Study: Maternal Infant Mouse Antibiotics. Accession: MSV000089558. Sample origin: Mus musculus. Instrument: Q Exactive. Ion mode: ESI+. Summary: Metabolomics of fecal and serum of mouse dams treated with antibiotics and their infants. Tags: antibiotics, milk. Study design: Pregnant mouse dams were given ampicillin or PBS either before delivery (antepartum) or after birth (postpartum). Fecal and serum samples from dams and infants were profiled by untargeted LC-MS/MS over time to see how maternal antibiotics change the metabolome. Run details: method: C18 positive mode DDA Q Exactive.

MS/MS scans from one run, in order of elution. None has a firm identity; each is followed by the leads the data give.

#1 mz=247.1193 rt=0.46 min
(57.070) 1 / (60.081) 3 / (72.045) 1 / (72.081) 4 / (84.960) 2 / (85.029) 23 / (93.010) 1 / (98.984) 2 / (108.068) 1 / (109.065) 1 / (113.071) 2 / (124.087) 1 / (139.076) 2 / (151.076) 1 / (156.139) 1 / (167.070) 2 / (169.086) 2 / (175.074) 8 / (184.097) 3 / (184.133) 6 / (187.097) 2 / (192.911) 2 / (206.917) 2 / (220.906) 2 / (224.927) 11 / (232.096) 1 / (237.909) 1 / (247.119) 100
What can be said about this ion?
By mass alone: 156.139 C9H18NO+, 139.076 C8H11O2+, 113.071 C5H9N2O+, 109.065 C7H9O+, 85.029 C4H5O2+, 72.081 C4H10N+, 72.045 C3H6NO+, 60.081 C3H10N+, 57.070 C4H9+. Often a marker: 85.029 (the acylcarnitine marker); isomers are possible. No formula scored well. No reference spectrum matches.

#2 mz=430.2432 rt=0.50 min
(51.015) 5 / (53.903) 4 / (56.987) 5 / (68.930) 5 / (81.070) 10 [C6H9+] / (84.081) 7 [C5H10N+] / (89.060) 7 [C4H9O2+] / (99.009) 5 / (102.091) 9 [C5H12NO+] / (115.039) 11 [C5H7O3+] / (119.086) 9 [C9H11+] / (123.117) 27 [C9H15+] / (145.911) 5 / (146.020) 6 / (159.066) 27 [C7H11O4+] / (167.085) 6 / (216.123) 100 [C10H18NO4+] / (217.127) 16 / (229.787) 6 / (430.243) 11 [C21H36NO8+ (precursor)]
Which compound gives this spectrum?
Tentatively COC(=O)CCC(=O)OCCN1C(C)(C)CC(OC(=O)CCC(=O)OC)CC1(C)C or a related isomer (C21H35NO8, [M+H]+).
Candidates for C21H35NO8 [M+H]+, with the chance of each: COC(=O)CCC(=O)OCCN1C(C)(C)CC(OC(=O)CCC(=O)OC)CC1(C)C (0.44); other (0.56)

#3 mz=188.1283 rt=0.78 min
(55.055) 9 [C4H7+] / (67.055) 6 [C5H7+] / (69.034) 3 / (79.054) 11 [C6H7+] / (81.070) 4 / (83.086) 15 [C6H11+] / (86.060) 3 / (93.070) 6 [C7H9+ loss of C2H9NO3] / (97.101) 33 [C7H13+ loss of C2H5NO3] / (98.105) 2 / (100.112) 3 / (107.086) 42 [C8H11+ loss of CH7NO3] / (108.089) 4 / (109.101) 4 / (111.081) 4 [C7H11O+ loss of C2H7NO2] / (124.112) 17 [C8H14N+ loss of CH2O2 + H2O] / (125.096) 47 [C8H13O+ loss of CH5NO2] / (126.100) 4 / (135.081) 32 [C9H11O+ loss of 2 H2O + NH3] / (136.084) 3 / (142.123) 22 [C8H16NO+ loss of CH2O2] / (143.126) 2 / (152.107) 20 [C9H14NO+ loss of 2 H2O] / (153.091) 23 [C9H13O2+ loss of H2O + NH3] / (154.095) 2 / (170.118) 100 [C9H16NO2+ loss of H2O] / (171.102) 4 / (171.121) 10
What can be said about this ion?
[M+H]+ of C9H17NO3; best candidate, uncertain: 9-amino-9-oxononanoic acid, NC(=O)CCCCCCCC(=O)O.
Candidates for C9H17NO3 [M+H]+, with the chance of each: 9-amino-9-oxononanoic acid, NC(=O)CCCCCCCC(=O)O (0.52); 8-amino-7-oxononanoic acid, CC(N)C(=O)CCCCCC(=O)O (0.07); 8-amino-2-methyl-8-oxooctanoic acid, CC(CCCCCC(N)=O)C(=O)O (0.05); other (0.36)

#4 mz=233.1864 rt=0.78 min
(55.055) 1 / (76.040) 2 / (83.086) 2 / (97.065) 2 / (97.101) 3 / (99.044) 1 / (101.060) 5 [C5H9O2+] / (107.086) 7 [C8H11+] / (111.044) 3 / (111.081) 1 / (123.081) 2 / (124.112) 2 / (125.096) 7 [C8H13O+] / (130.065) 15 / (131.069) 2 / (135.081) 9 / (142.123) 5 [C8H16NO+ loss of C3H9NO2] / (152.107) 7 [C9H14NO+ loss of C2H11NO2] / (153.091) 10 / (155.070) 3 / (170.118) 100 [C9H16NO2+ loss of C2H9NO] / (171.102) 2 / (171.121) 11 / (173.081) 4 / (181.086) 2 / (188.128) 9 [C9H18NO3+ loss of C2H7N] / (199.097) 3 / (217.107) 9
Identity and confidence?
Ion C11H25N2O3+, likely [M+NH4]+ of C11H21NO3; structure open.
Candidates for C11H21NO3 [M+NH4]+, with the chance of each: ethyl 9-amino-9-oxononanoate, CCOC(=O)CCCCCCCC(N)=O (0.41); CN(C)C(=O)CCCCCCCC(=O)O (in silico) (0.03); other (0.56)

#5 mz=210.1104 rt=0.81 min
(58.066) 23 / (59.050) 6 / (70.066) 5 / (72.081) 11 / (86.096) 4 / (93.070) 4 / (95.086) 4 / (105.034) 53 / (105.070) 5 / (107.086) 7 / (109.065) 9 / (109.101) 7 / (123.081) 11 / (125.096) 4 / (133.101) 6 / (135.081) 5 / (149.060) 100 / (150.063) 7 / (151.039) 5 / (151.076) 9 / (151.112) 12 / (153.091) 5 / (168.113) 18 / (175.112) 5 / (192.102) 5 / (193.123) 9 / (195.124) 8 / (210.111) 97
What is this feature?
Composition C9H17NNaO3+; not identified further. This ion alone may not settle the call.

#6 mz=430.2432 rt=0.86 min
(59.085) 6 [C4H11+] / (63.984) 6 / (82.913) 7 / (84.014) 7 / (102.091) 9 [C5H12NO+] / (115.039) 10 [C5H7O3+] / (123.117) 27 [C9H15+] / (133.086) 7 [C6H13O3+] / (159.065) 38 [C7H11O4+] / (213.170) 8 / (216.123) 100 [C10H18NO4+] / (217.127) 12 / (285.780) 8 / (430.244) 26 [C21H36NO8+ (precursor)]
What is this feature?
Tentatively COC(=O)CCC(=O)OCCN1C(C)(C)CC(OC(=O)CCC(=O)OC)CC1(C)C or a related isomer (C21H35NO8, [M+H]+).
Candidates for C21H35NO8 [M+H]+, with the chance of each: COC(=O)CCC(=O)OCCN1C(C)(C)CC(OC(=O)CCC(=O)OC)CC1(C)C (0.44); other (0.56)

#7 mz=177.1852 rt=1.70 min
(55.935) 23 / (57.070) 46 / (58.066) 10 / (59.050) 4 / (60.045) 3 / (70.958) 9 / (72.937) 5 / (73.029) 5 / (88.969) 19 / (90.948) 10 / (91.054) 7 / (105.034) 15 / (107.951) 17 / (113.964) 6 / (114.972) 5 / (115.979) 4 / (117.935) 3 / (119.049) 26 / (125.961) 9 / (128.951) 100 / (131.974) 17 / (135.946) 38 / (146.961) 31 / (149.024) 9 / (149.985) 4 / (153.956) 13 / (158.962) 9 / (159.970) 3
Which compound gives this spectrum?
Best ion formula, uncertain: C10H25O2+. Some main peaks are unassigned, so the spectrum may be mixed.

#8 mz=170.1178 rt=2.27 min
(55.055) 31 [C4H7+] / (67.055) 15 [C5H7+] / (69.070) 20 [C5H9+] / (71.049) 31 [C4H7O+ loss of C5H9NO] / (72.045) 17 [C3H6NO+ loss of C6H10O] / (72.081) 25 [C4H10N+ loss of C5H6O2] / (79.055) 18 [C6H7+ loss of C3H9NO2] / (81.070) 27 [C6H9+ loss of C3H7NO2] / (83.086) 34 [C6H11+ loss of C3H5NO2] / (84.960) 19 / (88.953) 36 / (89.071) 19 / (93.070) 27 [C7H9+ loss of C2H7NO2] / (97.101) 34 [C7H13+ loss of C2H3NO2] / (100.112) 100 [C6H14N+ loss of C3H2O2] / (107.086) 54 [C8H11+ loss of CH5NO2] / (109.065) 35 [C7H9O+ loss of C2H7NO] / (111.044) 23 [C6H7O2+ loss of C3H9N] / (111.081) 39 [C7H11O+ loss of C2H5NO] / (123.081) 15 [C8H11O+ loss of CH5NO] / (124.112) 18 [C8H14N+ loss of CH2O2] / (125.096) 64 [C8H13O+ loss of CH3NO] / (128.951) 23 / (130.967) 75 / (142.146) 20 / (148.977) 73 / (153.091) 14 [C9H13O2+ loss of NH3] / (170.118) 29 [C9H16NO2+ (precursor)]
Annotation?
Ion C9H16NO2+, likely [M+H]+ of C9H15NO2; structure open.

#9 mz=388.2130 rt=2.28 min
(51.977) 6 / (52.961) 5 / (60.044) 5 / (83.047) 7 / (83.923) 7 / (89.060) 100 / (126.128) 8 / (133.086) 54 / (163.076) 8 [C10H11O2+] / (177.113) 15 / (278.247) 8
What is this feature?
Best ion formula, uncertain: C22H30NO5+.

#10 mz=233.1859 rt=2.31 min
(50.000) 4 / (53.893) 5 / (58.079) 4 / (62.039) 4 / (73.029) 18 [C3H5O2+] / (84.960) 7 / (97.065) 6 [C6H9O+] / (107.086) 10 [C8H11+] / (111.044) 12 [C6H7O2+] / (125.096) 7 [C8H13O+] / (130.065) 6 / (142.123) 8 [C8H16NO+ loss of C3H9NO2] / (147.822) 5 / (152.107) 10 [C9H14NO+ loss of C2H11NO2] / (153.091) 6 / (155.071) 12 / (164.930) 5 / (170.118) 100 [C9H16NO2+ loss of C2H9NO] / (171.121) 6 / (171.138) 6 [C10H19O2+ loss of CH6N2O] / (173.081) 22 / (188.092) 6 / (188.129) 6 [C9H18NO3+ loss of C2H7N] / (199.097) 6 / (210.951) 12 / (217.107) 51
Annotation?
Best ion formula, uncertain: C11H25N2O3+. The call may need more than this one scan.
Candidates for C11H21NO3 [M+NH4]+, with the chance of each: ethyl 9-amino-9-oxononanoate, CCOC(=O)CCCCCCCC(N)=O (0.15); CN(C)C(=O)CCCCCCCC(=O)O (in silico) (0.03); other (0.82)

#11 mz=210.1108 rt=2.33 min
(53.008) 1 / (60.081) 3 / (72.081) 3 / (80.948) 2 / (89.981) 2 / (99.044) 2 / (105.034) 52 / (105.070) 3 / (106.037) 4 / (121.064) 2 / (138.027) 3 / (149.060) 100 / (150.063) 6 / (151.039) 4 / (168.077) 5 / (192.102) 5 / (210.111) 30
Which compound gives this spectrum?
Best ion formula, uncertain: C9H17NNaO3+. This ion alone may not settle the call. Some main peaks are unassigned, so the spectrum may be mixed.

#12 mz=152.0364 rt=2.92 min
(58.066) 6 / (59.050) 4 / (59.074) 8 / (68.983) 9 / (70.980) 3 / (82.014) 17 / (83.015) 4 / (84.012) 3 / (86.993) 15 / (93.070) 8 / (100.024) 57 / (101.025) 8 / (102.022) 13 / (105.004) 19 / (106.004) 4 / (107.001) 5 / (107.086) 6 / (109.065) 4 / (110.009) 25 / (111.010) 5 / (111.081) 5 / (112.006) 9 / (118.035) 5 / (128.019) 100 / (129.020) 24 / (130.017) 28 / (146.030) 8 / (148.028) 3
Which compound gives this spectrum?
By mass alone: 58.066 C3H8N+. No formula scored well. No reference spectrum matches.

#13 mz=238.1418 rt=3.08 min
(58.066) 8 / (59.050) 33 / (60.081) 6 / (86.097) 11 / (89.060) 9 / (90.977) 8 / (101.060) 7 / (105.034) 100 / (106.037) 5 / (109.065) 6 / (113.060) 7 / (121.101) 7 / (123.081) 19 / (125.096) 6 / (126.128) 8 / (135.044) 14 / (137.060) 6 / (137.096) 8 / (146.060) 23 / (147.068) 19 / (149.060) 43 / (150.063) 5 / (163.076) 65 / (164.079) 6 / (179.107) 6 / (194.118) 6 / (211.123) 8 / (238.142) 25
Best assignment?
Composition C11H21NNaO3+; not identified further. This ion alone may not settle the call.

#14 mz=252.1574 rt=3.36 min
(55.019) 6 [C3H3O+] / (57.070) 8 [C4H9+] / (59.022) 4 / (59.050) 6 [C3H7O+] / (69.006) 5 / (69.070) 5 [C5H9+] / (72.081) 9 [C4H10N+] / (73.065) 7 [C4H9O+] / (81.070) 5 [C6H9+] / (87.044) 5 [C4H7O2+] / (90.977) 20 / (105.033) 7 [C7H5O+] / (113.060) 6 [C6H9O2+] / (115.076) 5 [C6H11O2+] / (121.102) 9 [C9H13+] / (131.086) 6 [C10H11+] / (133.101) 6 [C10H13+] / (135.093) 5 / (137.096) 10 [C9H13O+] / (162.081) 5 / (197.118) 10 [C11H17O3+ loss of CH6NNa] / (209.165) 9 / (221.184) 4 / (221.791) 5 / (222.093) 5 / (252.157) 100 [C12H23NNaO3+ (precursor)]
Annotation?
Composition C12H23NNaO3+; not identified further. This ion alone may not settle the call.

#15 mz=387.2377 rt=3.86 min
(67.055) 16 [C5H7+] / (69.034) 12 [C4H5O+] / (74.097) 17 / (81.070) 13 [C6H9+] / (83.049) 10 [C5H7O+] / (83.086) 11 [C6H11+] / (90.977) 9 / (91.892) 11 / (93.070) 30 [C7H9+] / (97.065) 11 [C6H9O+] / (111.081) 53 [C7H11O+] / (112.084) 7 / (121.101) 37 [C9H13+] / (123.080) 7 [C8H11O+] / (123.117) 11 [C9H15+] / (125.060) 21 [C7H9O2+] / (129.102) 6 / (139.112) 7 [C9H15O+] / (143.070) 60 [C7H11O3+ from *C1CCC(C(C)C(=O)O)O1] / (163.075) 6 [C10H11O2+] / (167.107) 100 [C10H15O2+] / (168.110) 15 / (184.133) 7 / (185.117) 65 [C10H17O3+] / (203.128) 11 [C10H19O4+] / (231.124) 7 [C11H19O5+ from *C(=O)OC(C)CC1CCC(C(C)C(=O)O)O1] / (237.132) 6 / (317.122) 6
What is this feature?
[M+H]+ of C20H34O7, probably CC(O)CC1CCC(C(C)C(=O)OC(C)CC2CCC(C(C)C(=O)O)O2)O1.
Candidates for C20H34O7 [M+H]+, with the chance of each: CC(O)CC1CCC(C(C)C(=O)OC(C)CC2CCC(C(C)C(=O)O)O2)O1 (0.74); other (0.26)

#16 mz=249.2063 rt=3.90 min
(57.070) 17 [C4H9+] / (59.050) 100 [C3H7O+] / (71.049) 3 / (81.070) 3 / (91.892) 3 / (95.013) 25 / (95.086) 6 [C7H11+] / (103.945) 4 / (115.112) 3 / (116.929) 3 / (123.081) 5 [C8H11O+] / (133.065) 16 / (135.080) 3 / (149.060) 5 / (152.071) 36 / (153.074) 5 / (179.082) 8 / (185.928) 8 / (193.122) 6 / (203.939) 5 / (204.929) 11 / (205.122) 6 / (208.944) 16 / (225.915) 5 / (226.928) 4 / (226.955) 11 / (227.945) 5 / (233.118) 5
What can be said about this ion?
Tentatively Tripropylene glycol butyl ether, CCCCOC(CC)OC(C)COC(O)CC or a related isomer (C13H28O4, [M+H]+). Class: Organooxygen compounds.
Candidates for C13H28O4 [M+H]+, with the chance of each: Tripropylene glycol butyl ether, CCCCOC(CC)OC(C)COC(O)CC (0.05); Tri(propylene glycol) butyl ether, CCCCOCC(C)OCC(C)OCC(C)O (0.04); 2-[2-[2-(2-methylpropoxy)propoxy]propoxy]propan-1-ol, CC(C)COC(C)COC(C)COC(C)CO (0.03); other (0.88)

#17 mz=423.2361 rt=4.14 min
(57.034) 16 [C3H5O+] / (73.089) 3 / (74.097) 4 / (81.070) 4 [C6H9+] / (89.060) 4 [C4H9O2+] / (90.977) 4 / (91.891) 11 / (123.117) 4 [C9H15+] / (144.082) 4 / (155.812) 4 / (157.122) 10 [C9H17O2+] / (187.777) 4 / (205.781) 4 / (215.062) 4 / (225.110) 10 [C10H18NaO4+] / (239.126) 65 [C11H20NaO4+] / (240.129) 9 / (397.240) 5 / (423.236) 100 [C21H36NaO7+ (precursor)]
Which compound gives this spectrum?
[M+Na]+ of C21H36O7; best candidate, uncertain: Bonactin, CCC(O)CC1CCC(C(C)C(=O)OC(C)CC2CCC(C(C)C(=O)O)O2)O1.
Candidates for C21H36O7 [M+Na]+, with the chance of each: Bonactin, CCC(O)CC1CCC(C(C)C(=O)OC(C)CC2CCC(C(C)C(=O)O)O2)O1 (0.68); homononactyl nonactate, CCC(CC1CCC(C(C)C(=O)O)O1)OC(=O)C(C)C1CCC(CC(C)O)O1 (0.08); COC(=O)C(C)C1CCC(CC(C)OC(=O)C(C)C2CCC(CC(C)O)O2)O1 (in silico) (0.04); other (0.20)

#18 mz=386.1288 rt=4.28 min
(90.977) 8 / (91.891) 8 / (105.070) 8 [C8H9+] / (106.065) 18 [C7H8N+] / (107.085) 9 [C8H11+] / (108.044) 14 [C6H6NO+] / (119.086) 16 [C9H11+] / (121.101) 8 [C9H13+] / (133.065) 77 [C9H9O+] / (134.068) 11 / (143.118) 100 / (144.121) 9 / (156.011) 10 [C6H6NO2S+] / (165.055) 9 [C9H9O3+] / (179.998) 8 / (190.123) 9 [C12H16NO+] / (194.118) 10 [C11H16NO2+] / (221.117) 18 [C13H17O3+] / (229.109) 77 [C12H13N4O+] / (230.117) 29 [C14H16NO2+] / (231.124) 35 [C12H15N4O+] / (236.129) 14 / (285.229) 38 / (286.233) 9 / (298.275) 8 / (320.152) 9 [C18H18N5O+ loss of H2O2S] / (351.254) 8 / (386.128) 91 [C18H20N5O3S+ (precursor)]
Identity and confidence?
Ion C18H20N5O3S+, likely [M+H]+ of C18H19N5O3S; structure open. Class: Benzene and substituted derivatives.

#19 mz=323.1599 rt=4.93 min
(55.055) 1 / (57.070) 6 [C4H9+] / (69.070) 2 / (71.086) 2 [C5H11+] / (81.070) 2 [C6H9+] / (95.086) 4 [C7H11+] / (109.101) 2 [C8H13+] / (111.044) 4 [C6H7O2+] / (111.968) 2 / (115.039) 2 / (121.101) 2 / (123.117) 3 [C9H15+] / (135.117) 2 / (137.096) 2 / (153.055) 4 [C8H9O3+] / (176.107) 6 [C11H14NO+] / (179.086) 2 / (181.050) 2 / (191.107) 2 / (199.169) 1 / (209.118) 49 [C12H17O3+] / (219.102) 1 / (237.113) 48 [C13H17O4+ loss of C3H6N2O] / (251.129) 2 [C14H19O4+ loss of C2H4N2O] / (269.139) 9 [C14H21O5+ loss of C2H2N2] / (281.165) 2 / (293.175) 6 / (323.160) 100 [C16H23N2O5+ (precursor)]
Annotation?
Best ion formula, uncertain: C16H23N2O5+. The call may need more than this one scan.
